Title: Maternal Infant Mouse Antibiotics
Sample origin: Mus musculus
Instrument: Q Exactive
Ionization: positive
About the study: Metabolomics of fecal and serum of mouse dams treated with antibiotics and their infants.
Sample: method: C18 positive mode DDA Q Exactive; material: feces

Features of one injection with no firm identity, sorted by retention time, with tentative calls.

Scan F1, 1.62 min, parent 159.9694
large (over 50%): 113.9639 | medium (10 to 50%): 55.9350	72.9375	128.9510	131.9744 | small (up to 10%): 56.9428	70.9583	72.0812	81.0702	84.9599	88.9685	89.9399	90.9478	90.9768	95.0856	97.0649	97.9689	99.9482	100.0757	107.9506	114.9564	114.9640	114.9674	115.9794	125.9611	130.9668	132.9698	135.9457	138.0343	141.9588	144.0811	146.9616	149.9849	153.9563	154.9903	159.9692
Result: Reads as inorganic or metal-containing ion. (p = 0.80)

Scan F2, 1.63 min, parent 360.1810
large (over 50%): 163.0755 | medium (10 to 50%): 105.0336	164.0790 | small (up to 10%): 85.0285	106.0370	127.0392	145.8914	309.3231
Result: [M+NH4]+ of C20H22O5; best candidate, uncertain: Di(propylene glycol) dibenzoate, CC(COCC(C)OC(=O)c1ccccc1)OC(=O)c1ccccc1. Class: Benzene and substituted derivatives. (p = 0.63).
Candidates for C20H22O5 [M+NH4]+, with the chance of each: Di(propylene glycol) dibenzoate, CC(COCC(C)OC(=O)c1ccccc1)OC(=O)c1ccccc1, p=63%; 2-(2-benzoyloxypropoxy)propyl benzoate, CC(COC(=O)c1ccccc1)OCC(C)OC(=O)c1ccccc1, p=14%; 2-(1-benzoyloxypropan-2-yloxy)propyl benzoate, CC(COC(=O)c1ccccc1)OC(C)COC(=O)c1ccccc1, p=6%; 3-(3-benzoyloxypropoxy)propyl benzoate, O=C(OCCCOCCCOC(=O)c1ccccc1)c1ccccc1, p=4%; not listed, p=13%
Assigned peaks: 163.0755 C10H11O2+; 105.0336 C7H5O+

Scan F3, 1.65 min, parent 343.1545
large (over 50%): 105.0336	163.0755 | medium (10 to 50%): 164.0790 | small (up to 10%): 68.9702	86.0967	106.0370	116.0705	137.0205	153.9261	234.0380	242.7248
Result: [M+H]+ of C20H22O5; best candidate, uncertain: Di(propylene glycol) dibenzoate, CC(COCC(C)OC(=O)c1ccccc1)OC(=O)c1ccccc1. Class: Benzene and substituted derivatives. (p = 0.61).
Candidates for C20H22O5 [M+H]+, with the chance of each: Di(propylene glycol) dibenzoate, CC(COCC(C)OC(=O)c1ccccc1)OC(=O)c1ccccc1, p=61%; 2-(2-benzoyloxypropoxy)propyl benzoate, CC(COC(=O)c1ccccc1)OCC(C)OC(=O)c1ccccc1, p=11%; 3-(3-benzoyloxypropoxy)propyl benzoate, O=C(OCCCOCCCOC(=O)c1ccccc1)c1ccccc1, p=10%; 2-(1-benzoyloxypropan-2-yloxy)propyl benzoate, CC(COC(=O)c1ccccc1)OC(C)COC(=O)c1ccccc1, p=9%; not listed, p=9%
Assigned peaks: 163.0755 C10H11O2+; 105.0336 C7H5O+

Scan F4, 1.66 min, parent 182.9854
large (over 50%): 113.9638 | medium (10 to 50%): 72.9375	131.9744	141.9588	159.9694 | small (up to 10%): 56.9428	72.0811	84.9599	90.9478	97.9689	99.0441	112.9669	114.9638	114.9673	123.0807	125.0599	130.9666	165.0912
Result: Reads as inorganic or metal-containing ion. (p = 0.80)

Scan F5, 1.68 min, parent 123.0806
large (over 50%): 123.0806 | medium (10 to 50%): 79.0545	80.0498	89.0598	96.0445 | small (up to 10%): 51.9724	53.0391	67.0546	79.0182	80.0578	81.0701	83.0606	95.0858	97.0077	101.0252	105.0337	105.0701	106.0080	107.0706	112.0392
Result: Likely formula C8H10O ([M+H]+, ion C8H11O+).

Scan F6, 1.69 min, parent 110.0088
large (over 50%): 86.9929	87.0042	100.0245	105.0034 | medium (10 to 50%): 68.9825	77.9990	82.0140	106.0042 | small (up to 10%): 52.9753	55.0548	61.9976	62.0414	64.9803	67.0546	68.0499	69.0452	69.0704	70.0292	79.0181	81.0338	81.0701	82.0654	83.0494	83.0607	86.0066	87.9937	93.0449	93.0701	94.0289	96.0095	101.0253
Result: Probably not a sample metabolite as such: magnesium adduct ion, MgC3H4NO2+. (p = 0.79)

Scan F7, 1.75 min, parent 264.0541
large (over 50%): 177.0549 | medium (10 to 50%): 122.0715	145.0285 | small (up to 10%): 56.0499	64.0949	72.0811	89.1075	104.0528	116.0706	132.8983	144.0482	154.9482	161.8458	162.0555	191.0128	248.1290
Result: Fragments with one fitting formula: 122.0715 C6H8N3+, 116.0706 C5H10NO2+, 56.0499 C3H6N+.

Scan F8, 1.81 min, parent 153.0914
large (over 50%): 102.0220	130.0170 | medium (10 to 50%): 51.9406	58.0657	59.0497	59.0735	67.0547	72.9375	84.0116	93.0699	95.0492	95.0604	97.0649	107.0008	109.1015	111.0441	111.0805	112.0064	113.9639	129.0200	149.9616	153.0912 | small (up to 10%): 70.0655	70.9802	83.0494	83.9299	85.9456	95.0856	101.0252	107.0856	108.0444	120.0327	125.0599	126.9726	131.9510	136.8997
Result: Likely formula C9H12O2 ([M+H]+, ion C9H13O2+). Some main peaks are unassigned, so the spectrum may be mixed.

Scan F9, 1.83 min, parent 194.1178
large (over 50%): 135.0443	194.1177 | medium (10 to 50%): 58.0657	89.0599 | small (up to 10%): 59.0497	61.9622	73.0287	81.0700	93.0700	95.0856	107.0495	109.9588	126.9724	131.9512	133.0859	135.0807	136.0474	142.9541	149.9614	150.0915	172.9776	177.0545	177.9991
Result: Tentative composition C11H16NO2+. (p = 0.66).
Candidates for C11H16NO2 [M]+, with the chance of each: (3-carboxyphenyl)methyl-trimethylazanium, C[N+](C)(C)Cc1cccc(C(=O)O)c1, p=37%; (4-carboxyphenyl)methyl-trimethylazanium, C[N+](C)(C)Cc1ccc(C(=O)O)cc1, p=5%; not listed, p=58%
Assigned peaks: 194.1177 C11H16NO2+ (precursor); 135.0443 C8H7O2+ loss of C3H9N; 107.0495 C7H7O+ loss of C4H9NO; 59.0497 C3H7O+; 58.0657 C3H8N+

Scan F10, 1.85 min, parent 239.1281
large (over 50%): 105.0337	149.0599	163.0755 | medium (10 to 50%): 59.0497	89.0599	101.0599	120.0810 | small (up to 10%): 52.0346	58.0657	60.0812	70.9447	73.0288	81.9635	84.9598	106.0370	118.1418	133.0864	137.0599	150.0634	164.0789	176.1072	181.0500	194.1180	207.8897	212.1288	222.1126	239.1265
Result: Formula candidates: C13H19O4+ 0.67. Top candidate: [M+H]+ of C13H18O4. Assuming C13H19O4+: fragment formulas: 181.0500 C9H9O4+, 163.0755 C10H11O2+, 149.0599 C9H9O2+, 137.0599 C8H9O2+, 133.0864 C6H13O3+, 105.0337 C7H5O+, 101.0599 C5H9O2+, 89.0599 C4H9O2+, 73.0288 C3H5O2+, 59.0497 C3H7O+.

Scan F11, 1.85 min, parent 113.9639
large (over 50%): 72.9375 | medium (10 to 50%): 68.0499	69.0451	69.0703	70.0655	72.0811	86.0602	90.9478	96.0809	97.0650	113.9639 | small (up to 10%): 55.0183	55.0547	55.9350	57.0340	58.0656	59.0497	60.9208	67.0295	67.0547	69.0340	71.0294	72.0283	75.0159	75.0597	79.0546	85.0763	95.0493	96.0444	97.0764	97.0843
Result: Probably not a sample metabolite as such: iron adduct ion, FeC2H4NO+. (p = 0.97)

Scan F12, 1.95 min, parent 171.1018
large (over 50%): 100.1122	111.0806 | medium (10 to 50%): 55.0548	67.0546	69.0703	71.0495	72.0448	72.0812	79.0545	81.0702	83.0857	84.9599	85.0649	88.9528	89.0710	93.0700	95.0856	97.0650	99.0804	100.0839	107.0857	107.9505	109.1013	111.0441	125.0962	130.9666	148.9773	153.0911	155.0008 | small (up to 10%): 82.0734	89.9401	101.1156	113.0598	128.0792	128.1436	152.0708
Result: Likely formula C9H14O3 ([M+H]+, ion C9H15O3+). (p = 0.90).
Assigned peaks: 153.0911 C9H13O2+ loss of H2O; 125.0962 C8H13O+ loss of CH2O2; 113.0598 C6H9O2+ loss of C3H6O; 111.0806 C7H11O+ loss of C2H4O2; 111.0441 C6H7O2+ loss of C3H8O; 109.1013 C8H13+ loss of CH2O3; 107.0857 C8H11+ loss of CH2O2 + H2O; 99.0804 C6H11O+ loss of C3H4O2; 97.0650 C6H9O+ loss of C3H6O2; 95.0856 C7H11+ loss of C2H4O3; 93.0700 C7H9+ loss of C2H6O3; 85.0649 C5H9O+ loss of C4H6O2; 83.0857 C6H11+ loss of C3H4O3; 81.0702 C6H9+ loss of C3H6O3; 79.0545 C6H7+ loss of C3H8O3; 71.0495 C4H7O+; 69.0703 C5H9+; 67.0546 C5H7+; 55.0548 C4H7+

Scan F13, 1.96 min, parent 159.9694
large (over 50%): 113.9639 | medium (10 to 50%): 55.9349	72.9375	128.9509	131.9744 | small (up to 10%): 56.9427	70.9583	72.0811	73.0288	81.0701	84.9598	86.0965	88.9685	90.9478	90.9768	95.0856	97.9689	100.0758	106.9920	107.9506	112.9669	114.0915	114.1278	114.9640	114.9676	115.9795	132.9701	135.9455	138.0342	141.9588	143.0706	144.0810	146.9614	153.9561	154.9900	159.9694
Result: Reads as inorganic or metal-containing ion. (p = 0.80)

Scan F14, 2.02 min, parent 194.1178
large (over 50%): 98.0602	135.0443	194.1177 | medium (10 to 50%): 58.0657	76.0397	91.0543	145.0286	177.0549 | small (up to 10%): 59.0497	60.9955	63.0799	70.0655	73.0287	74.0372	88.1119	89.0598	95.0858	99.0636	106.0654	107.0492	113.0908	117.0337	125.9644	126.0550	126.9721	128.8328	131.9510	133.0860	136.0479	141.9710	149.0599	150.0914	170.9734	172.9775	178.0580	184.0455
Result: Likely formula C11H15NO2 ([M+H]+, ion C11H16NO2+). (p = 0.81).
Assigned peaks: 194.1177 C11H16NO2+ (precursor); 149.0599 C9H9O2+ loss of C2H7N; 135.0443 C8H7O2+ loss of C3H9N; 126.0550 C6H8NO2+ loss of C5H8; 107.0492 C7H7O+ loss of C4H9NO; 106.0654 C7H8N+ loss of C4H8O2; 98.0602 C5H8NO+ loss of C6H8O; 91.0543 C7H7+; 76.0397 C2H6NO2+; 70.0655 C4H8N+; 59.0497 C3H7O+; 58.0657 C3H8N+

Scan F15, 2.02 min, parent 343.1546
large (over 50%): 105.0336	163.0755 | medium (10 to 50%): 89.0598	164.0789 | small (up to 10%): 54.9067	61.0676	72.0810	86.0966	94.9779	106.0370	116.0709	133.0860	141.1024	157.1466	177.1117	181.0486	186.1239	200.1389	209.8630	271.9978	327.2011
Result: [M+H]+ of C20H22O5; best candidate, uncertain: Di(propylene glycol) dibenzoate, CC(COCC(C)OC(=O)c1ccccc1)OC(=O)c1ccccc1. Class: Benzene and substituted derivatives. (p = 0.60).
Candidates for C20H22O5 [M+H]+, with the chance of each: Di(propylene glycol) dibenzoate, CC(COCC(C)OC(=O)c1ccccc1)OC(=O)c1ccccc1, p=60%; 2-(2-benzoyloxypropoxy)propyl benzoate, CC(COC(=O)c1ccccc1)OCC(C)OC(=O)c1ccccc1, p=11%; 3-(3-benzoyloxypropoxy)propyl benzoate, O=C(OCCCOCCCOC(=O)c1ccccc1)c1ccccc1, p=10%; 2-(1-benzoyloxypropan-2-yloxy)propyl benzoate, CC(COC(=O)c1ccccc1)OC(C)COC(=O)c1ccccc1, p=9%; not listed, p=10%
Assigned peaks: 163.0755 C10H11O2+; 105.0336 C7H5O+

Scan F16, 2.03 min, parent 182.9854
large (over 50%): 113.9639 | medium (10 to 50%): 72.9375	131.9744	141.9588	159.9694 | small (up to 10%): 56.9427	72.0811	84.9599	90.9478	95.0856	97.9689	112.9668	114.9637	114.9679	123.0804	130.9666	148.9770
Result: Reads as inorganic or metal-containing ion. (p = 0.80)
